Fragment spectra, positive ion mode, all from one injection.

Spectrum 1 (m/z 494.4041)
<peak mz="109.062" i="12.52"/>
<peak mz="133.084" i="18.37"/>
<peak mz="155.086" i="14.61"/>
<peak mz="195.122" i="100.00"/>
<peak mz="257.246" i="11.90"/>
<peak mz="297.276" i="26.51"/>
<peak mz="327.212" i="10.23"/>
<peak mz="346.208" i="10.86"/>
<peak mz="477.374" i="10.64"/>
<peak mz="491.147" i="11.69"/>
Tentative composition C26H56NO7+. Eluted at 387 s.
Peak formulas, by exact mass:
  155.086 C12H11+
  195.122 C8H19O5+
  257.246 C16H33O2+

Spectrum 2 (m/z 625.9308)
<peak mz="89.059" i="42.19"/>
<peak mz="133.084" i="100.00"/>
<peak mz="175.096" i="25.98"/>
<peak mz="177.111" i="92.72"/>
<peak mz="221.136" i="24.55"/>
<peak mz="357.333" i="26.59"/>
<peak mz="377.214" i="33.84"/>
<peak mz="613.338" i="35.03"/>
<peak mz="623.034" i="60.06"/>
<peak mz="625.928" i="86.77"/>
Low-mass fragments fit 89.059 C4H9O2+. Commonly read as 89.059 (polyethylene glycol unit), though other structures fit. No confident formula. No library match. Eluted at 450 s.

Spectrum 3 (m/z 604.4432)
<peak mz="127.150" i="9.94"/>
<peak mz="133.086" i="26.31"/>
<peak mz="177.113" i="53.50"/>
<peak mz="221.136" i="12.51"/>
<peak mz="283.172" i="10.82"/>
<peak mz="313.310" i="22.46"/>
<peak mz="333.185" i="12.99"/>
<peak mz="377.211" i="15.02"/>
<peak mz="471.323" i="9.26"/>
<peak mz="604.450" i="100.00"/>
Tentative composition C30H63NNaO9+. Another ion of the same compound would help confirm this. Eluted at 450 s.

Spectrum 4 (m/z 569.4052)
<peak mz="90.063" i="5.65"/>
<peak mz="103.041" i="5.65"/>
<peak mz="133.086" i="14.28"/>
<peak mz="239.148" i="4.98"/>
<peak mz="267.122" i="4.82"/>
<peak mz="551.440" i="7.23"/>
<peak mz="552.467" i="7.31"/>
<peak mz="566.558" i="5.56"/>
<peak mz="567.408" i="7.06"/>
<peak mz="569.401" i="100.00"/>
No confident formula. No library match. Eluted at 467 s.

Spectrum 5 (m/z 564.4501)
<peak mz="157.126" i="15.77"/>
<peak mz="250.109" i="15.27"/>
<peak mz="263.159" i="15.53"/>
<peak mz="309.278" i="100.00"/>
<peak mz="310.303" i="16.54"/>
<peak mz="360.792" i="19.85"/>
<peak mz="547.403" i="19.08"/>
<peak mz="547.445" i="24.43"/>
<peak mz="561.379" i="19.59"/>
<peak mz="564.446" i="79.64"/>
Tentative composition C30H62NO8+. A better scan would help confirm this. Eluted at 467 s.

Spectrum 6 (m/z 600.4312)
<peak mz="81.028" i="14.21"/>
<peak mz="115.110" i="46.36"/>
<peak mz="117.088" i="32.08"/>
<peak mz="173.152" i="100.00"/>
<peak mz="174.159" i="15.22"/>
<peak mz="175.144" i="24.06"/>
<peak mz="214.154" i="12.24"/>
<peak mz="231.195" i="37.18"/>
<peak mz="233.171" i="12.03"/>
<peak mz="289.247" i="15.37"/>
Low-mass fragments fit 174.159 C8H20N3O+. No confident formula. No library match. Eluted at 507 s.

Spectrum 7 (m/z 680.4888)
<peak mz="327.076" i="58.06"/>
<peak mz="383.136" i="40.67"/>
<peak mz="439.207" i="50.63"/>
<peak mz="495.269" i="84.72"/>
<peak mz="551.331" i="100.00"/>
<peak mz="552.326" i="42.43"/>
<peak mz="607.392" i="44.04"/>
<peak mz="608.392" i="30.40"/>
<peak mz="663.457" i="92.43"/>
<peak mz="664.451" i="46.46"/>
Ranked ion formulas (unconfirmed): C35H71NO9P+ (87% of fragment height). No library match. Eluted at 591 s.

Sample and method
Species: Homo sapiens
Acquired on: maXis
Preparation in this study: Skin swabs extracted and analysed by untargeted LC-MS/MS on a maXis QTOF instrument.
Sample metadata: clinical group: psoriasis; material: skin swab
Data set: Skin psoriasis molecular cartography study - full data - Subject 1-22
